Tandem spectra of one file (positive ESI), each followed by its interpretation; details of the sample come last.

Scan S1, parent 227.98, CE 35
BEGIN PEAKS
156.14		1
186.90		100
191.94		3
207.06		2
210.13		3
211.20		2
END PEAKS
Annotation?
Likely inorganic or metal-containing ion. (p = 0.65). RT 1071 s.

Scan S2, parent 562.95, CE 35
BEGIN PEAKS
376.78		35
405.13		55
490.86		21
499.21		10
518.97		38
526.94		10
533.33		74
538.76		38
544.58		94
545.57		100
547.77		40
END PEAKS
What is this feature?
Likely inorganic or metal-containing ion. (p = 0.65). RT 1077 s.

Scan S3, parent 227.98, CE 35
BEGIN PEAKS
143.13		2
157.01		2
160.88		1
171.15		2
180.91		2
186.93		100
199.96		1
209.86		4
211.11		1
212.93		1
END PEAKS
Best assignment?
Likely inorganic or metal-containing ion. (p = 0.65). RT 1096 s.

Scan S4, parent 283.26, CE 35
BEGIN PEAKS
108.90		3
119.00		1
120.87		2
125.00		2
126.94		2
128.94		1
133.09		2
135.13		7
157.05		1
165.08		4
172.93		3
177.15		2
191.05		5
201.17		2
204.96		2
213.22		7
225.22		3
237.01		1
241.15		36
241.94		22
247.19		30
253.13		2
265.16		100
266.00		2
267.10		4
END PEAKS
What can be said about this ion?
Tentative composition C18H35O2+. A better scan would help confirm this. RT 1099 s.

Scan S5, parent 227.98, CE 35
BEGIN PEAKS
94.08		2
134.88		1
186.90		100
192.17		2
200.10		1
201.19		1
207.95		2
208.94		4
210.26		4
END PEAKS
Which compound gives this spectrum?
Likely inorganic or metal-containing ion. (p = 0.65). RT 1100 s.

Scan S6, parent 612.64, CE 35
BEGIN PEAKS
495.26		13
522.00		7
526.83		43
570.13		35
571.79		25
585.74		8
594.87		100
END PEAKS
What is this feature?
Likely inorganic or metal-containing ion. (p = 0.65). RT 1112 s.

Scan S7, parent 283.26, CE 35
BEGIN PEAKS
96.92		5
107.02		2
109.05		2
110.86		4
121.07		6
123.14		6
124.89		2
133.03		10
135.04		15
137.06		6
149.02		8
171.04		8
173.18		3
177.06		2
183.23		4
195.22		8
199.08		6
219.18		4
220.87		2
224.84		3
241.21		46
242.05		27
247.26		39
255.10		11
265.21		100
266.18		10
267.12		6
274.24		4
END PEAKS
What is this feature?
Tentative composition C18H35O2+. A better scan would help confirm this. RT 1115 s.

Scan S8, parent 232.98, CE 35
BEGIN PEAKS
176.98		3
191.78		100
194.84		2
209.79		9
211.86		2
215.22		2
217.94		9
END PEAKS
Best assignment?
Likely inorganic or metal-containing ion. (p = 0.80). RT 1157 s.

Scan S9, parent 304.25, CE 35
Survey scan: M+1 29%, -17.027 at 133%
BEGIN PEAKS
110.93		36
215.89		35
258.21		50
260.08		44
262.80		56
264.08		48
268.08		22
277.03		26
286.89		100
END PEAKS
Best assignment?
Tentative composition C16H34NO4+. Another ion of the same compound would help confirm this. RT 1165 s.

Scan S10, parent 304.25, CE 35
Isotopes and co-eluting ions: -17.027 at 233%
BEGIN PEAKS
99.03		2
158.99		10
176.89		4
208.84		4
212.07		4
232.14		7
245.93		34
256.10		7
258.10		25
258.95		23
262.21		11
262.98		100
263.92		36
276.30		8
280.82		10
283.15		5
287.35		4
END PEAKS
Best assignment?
Tentative composition C16H34NO4+. Another ion of the same compound would help confirm this. RT 1169 s.

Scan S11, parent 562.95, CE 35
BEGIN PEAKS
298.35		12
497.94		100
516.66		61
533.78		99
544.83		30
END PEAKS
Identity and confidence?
Likely inorganic or metal-containing ion. (p = 0.65). RT 1172 s.

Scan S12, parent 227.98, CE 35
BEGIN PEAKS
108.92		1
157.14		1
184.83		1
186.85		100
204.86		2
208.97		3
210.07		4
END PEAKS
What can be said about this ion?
Likely inorganic or metal-containing ion. (p = 0.65) The spectrum may be mixed. RT 1174 s.

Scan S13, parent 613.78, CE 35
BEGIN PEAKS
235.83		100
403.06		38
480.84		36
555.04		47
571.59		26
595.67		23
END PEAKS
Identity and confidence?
Likely inorganic or metal-containing ion. (p = 0.65). RT 1174 s.

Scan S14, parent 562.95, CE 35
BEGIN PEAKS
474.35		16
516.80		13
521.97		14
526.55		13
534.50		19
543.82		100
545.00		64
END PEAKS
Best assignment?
Likely inorganic or metal-containing ion. (p = 0.65). RT 1176 s.

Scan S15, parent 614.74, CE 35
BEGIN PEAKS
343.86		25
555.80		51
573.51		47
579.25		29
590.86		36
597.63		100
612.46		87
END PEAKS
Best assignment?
Likely inorganic or metal-containing ion. (p = 0.65). RT 1192 s.

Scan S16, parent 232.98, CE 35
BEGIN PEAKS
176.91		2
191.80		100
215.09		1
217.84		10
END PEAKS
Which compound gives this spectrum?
Likely inorganic or metal-containing ion. (p = 0.65). RT 1201 s.

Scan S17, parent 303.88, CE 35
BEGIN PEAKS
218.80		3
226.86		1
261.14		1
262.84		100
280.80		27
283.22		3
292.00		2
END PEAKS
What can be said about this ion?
Likely inorganic or metal-containing ion. (p = 0.65). RT 1201 s.

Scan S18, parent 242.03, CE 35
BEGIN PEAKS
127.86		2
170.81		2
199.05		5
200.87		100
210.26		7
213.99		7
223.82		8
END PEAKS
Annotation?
Likely inorganic or metal-containing ion. (p = 0.65) The spectrum may be mixed. RT 1202 s.

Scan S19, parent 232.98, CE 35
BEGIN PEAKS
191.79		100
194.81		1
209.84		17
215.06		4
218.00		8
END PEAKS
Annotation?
Likely inorganic or metal-containing ion. (p = 0.65). RT 1204 s.

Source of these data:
Instrument: LTQ-FT (Thermo Fisher Scientific)
Sample: a blank or control run
Project: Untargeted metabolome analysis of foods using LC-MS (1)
